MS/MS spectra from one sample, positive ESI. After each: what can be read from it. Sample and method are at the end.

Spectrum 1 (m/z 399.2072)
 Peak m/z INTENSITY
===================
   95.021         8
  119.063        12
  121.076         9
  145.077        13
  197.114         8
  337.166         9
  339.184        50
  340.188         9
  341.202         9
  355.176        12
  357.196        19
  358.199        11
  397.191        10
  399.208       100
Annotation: Losses from the precursor: C2H2O to 357.196, C2H4O2 to 339.184. tR 213 s.

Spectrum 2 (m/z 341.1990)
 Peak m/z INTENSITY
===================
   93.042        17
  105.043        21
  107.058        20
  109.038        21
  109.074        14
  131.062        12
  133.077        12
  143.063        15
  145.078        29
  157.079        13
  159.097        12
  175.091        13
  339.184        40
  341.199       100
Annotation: Unassigned. tR 214 s.

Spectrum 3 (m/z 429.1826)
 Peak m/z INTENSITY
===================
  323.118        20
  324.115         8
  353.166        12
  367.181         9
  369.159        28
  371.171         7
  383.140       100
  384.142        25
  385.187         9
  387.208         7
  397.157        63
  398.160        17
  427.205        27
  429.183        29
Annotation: Ranked ion formulas (unconfirmed): C21H30N2NaO4S+, score 0.12. Losses from the precursor: C2H6O to 383.140. tR 217 s.

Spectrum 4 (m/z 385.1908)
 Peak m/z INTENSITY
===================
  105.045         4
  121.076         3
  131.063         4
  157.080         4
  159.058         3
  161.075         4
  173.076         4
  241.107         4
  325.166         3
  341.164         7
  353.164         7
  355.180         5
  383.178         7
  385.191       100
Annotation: Losses from the precursor: CH2O to 355.180, CH4O to 353.164. Fragments with one fitting formula: 105.045 C6H5N2+. tR 217 s.

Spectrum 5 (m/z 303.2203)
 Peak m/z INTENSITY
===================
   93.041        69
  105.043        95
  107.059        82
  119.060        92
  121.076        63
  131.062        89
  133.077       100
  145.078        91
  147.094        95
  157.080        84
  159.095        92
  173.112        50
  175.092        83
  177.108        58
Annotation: Unknown. tR 218 s.

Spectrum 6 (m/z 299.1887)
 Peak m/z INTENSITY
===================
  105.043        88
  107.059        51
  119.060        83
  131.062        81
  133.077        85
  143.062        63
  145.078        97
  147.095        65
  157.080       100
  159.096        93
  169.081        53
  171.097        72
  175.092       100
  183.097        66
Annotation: Unknown. tR 218 s.

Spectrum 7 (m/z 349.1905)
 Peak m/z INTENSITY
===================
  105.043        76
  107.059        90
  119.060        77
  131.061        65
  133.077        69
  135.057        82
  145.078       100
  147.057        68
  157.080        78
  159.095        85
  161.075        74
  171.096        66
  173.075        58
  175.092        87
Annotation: Fragments with one fitting formula: 119.060 C7H7N2+. tR 220 s.

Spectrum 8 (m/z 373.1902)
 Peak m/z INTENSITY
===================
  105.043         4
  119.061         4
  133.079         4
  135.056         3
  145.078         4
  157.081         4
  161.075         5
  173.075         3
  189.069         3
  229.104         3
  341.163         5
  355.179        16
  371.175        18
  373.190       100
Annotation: Losses from the precursor: H2O to 355.179, CH4O to 341.163. Fragments with one fitting formula: 119.061 C7H7N2+. tR 221 s.

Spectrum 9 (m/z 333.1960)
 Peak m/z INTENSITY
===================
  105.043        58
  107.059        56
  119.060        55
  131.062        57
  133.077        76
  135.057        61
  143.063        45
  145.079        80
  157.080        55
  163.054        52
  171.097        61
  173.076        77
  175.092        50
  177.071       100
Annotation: Fragments with one fitting formula: 119.060 C7H7N2+. tR 225 s.

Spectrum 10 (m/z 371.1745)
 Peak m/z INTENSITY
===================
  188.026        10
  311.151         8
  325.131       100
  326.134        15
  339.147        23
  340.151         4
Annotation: Losses from the precursor: CH4O to 339.147, C2H6O to 325.131. tR 226 s.

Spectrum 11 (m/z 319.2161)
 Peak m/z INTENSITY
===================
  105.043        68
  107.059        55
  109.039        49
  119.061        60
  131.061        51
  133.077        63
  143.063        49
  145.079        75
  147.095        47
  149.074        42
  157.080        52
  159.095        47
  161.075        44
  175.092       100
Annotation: Fragments with one fitting formula: 119.061 C7H7N2+. tR 231 s.

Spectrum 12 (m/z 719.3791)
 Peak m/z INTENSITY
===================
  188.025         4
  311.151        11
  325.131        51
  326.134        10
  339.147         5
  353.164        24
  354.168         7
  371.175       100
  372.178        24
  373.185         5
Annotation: Ranked ion formulas (unconfirmed): C34H59N2O12S+, score 0.18. tR 231 s.

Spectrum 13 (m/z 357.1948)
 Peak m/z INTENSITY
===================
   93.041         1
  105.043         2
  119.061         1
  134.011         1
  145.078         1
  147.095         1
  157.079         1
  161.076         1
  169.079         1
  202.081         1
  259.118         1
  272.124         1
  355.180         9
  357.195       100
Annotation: Fragments with one fitting formula: 119.061 C7H7N2+. tR 238 s.

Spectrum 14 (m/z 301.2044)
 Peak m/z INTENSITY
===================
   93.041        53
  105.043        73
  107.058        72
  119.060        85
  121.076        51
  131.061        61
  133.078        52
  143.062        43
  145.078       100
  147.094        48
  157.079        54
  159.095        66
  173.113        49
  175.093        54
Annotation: Unassigned. tR 238 s.

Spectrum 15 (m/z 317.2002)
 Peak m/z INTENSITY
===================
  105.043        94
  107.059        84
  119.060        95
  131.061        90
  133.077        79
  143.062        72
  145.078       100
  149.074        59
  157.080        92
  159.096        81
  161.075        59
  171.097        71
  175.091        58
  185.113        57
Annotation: Fragments with one fitting formula: 119.060 C7H7N2+. tR 240 s.

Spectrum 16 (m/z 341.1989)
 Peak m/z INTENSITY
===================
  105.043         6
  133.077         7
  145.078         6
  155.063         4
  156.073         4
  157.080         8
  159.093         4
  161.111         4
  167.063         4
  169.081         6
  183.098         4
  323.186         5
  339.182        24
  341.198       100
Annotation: No confident match or formula. tR 240 s.

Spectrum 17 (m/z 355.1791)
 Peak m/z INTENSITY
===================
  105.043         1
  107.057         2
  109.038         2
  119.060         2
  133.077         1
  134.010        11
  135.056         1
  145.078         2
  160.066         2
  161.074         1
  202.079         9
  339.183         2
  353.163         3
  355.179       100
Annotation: Fragments with one fitting formula: 119.060 C7H7N2+. tR 246 s.

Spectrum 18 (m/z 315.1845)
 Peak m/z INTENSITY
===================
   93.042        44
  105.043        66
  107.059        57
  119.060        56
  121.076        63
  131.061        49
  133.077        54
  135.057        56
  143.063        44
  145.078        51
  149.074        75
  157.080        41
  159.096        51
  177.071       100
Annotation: Fragments with one fitting formula: 119.060 C7H7N2+. tR 246 s.

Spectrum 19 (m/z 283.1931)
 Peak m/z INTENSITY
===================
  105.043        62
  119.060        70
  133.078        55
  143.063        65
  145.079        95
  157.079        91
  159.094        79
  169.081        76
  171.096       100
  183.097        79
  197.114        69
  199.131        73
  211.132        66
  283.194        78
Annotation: Fragments with one fitting formula: 119.060 C7H7N2+. tR 247 s.

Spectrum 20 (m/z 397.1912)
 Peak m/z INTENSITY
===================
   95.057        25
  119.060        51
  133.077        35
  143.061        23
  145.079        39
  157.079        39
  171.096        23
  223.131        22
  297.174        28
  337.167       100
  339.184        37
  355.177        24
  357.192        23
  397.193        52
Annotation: Fragments with one fitting formula: 143.061 C9H7N2+. tR 251 s.

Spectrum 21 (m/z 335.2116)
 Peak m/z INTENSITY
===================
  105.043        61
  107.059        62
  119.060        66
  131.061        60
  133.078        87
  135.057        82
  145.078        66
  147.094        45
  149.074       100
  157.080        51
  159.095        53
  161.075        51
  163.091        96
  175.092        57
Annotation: Fragments with one fitting formula: 119.060 C7H7N2+. tR 257 s.

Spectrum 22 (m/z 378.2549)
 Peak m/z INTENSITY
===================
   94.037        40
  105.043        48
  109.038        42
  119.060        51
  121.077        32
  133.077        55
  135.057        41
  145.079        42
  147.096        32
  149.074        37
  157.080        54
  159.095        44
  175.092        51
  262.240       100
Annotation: Fragments with one fitting formula: 119.060 C7H7N2+. tR 259 s.

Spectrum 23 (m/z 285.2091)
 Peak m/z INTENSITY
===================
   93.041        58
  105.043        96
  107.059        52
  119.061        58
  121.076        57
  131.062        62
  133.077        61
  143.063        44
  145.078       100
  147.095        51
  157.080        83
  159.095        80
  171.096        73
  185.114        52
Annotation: Fragments with one fitting formula: 119.061 C7H7N2+. tR 264 s.

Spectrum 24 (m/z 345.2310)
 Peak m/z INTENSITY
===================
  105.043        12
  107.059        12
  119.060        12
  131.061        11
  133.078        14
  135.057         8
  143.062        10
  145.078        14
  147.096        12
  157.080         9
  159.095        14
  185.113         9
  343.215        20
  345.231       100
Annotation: Fragments with one fitting formula: 119.060 C7H7N2+. tR 267 s.

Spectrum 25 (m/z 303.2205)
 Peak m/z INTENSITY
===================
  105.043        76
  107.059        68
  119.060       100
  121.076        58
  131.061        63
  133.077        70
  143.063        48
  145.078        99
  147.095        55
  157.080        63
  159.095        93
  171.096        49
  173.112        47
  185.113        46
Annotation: Unknown. tR 268 s.

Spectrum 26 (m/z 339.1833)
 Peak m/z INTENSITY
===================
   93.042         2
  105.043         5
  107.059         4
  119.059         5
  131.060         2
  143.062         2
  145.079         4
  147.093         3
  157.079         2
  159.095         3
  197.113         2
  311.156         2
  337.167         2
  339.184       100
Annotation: Unassigned. tR 278 s.

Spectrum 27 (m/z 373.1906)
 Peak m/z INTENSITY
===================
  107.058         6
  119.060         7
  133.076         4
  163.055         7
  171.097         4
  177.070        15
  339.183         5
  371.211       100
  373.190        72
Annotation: Fragments with one fitting formula: 163.055 C13H7+, 119.060 C7H7N2+. tR 282 s.

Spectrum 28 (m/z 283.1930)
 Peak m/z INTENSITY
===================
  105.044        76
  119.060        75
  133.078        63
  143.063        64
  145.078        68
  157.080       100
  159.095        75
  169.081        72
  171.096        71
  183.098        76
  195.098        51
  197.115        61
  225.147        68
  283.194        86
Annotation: Fragments with one fitting formula: 119.060 C7H7N2+. tR 282 s.

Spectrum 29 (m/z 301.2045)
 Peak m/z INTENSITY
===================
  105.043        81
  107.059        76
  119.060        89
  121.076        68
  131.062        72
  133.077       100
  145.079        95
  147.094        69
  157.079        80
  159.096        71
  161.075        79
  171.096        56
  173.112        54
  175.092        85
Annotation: Unassigned. tR 285 s.

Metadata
Organism or sample type: Sarcophyton glaucum
MS platform: maXis
Setting: Turtle Cove
Material: soft coral crude extract
Method: C18 reverse phase, ESI positive, maXis
Latitude and longitude as deposited: 7.08 N, 134.26 E
Extract: dichloromethane-methanol (1:1)
Strain: S. glaucum clade D
Project: Sarcophyton coral samples from Palau
Repository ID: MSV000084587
